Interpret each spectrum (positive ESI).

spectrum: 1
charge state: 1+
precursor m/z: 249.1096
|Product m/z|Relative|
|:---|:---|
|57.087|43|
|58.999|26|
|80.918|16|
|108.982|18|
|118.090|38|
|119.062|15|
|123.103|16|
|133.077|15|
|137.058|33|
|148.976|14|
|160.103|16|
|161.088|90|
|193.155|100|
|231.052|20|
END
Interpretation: Ion formula C12H18NaO4+; adduct and structure open. This ion alone may not settle the call. Much of the strong signal is not assigned to this ion. Eluted at 56.8 min.

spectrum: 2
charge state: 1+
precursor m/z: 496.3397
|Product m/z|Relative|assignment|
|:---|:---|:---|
|104.039|63||
|184.028|100|C8H9O3P+•|
|313.170|4||
|478.356|14||
END
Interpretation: Best ion formula, uncertain: C24H51NO7P+. A better scan would help confirm this. Eluted at 56.8 min.

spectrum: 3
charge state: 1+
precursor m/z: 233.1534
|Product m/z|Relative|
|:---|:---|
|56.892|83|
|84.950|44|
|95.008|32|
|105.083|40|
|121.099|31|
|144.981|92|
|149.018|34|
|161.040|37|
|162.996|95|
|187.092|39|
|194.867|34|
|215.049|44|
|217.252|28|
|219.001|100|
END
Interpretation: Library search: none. Formula: undetermined. Eluted at 56.8 min.

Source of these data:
Sample origin: Homo sapiens
Mass spectrometer: Orbitrap Eclipse
Method: MS/MS in quadrupole linear ion trap
Material: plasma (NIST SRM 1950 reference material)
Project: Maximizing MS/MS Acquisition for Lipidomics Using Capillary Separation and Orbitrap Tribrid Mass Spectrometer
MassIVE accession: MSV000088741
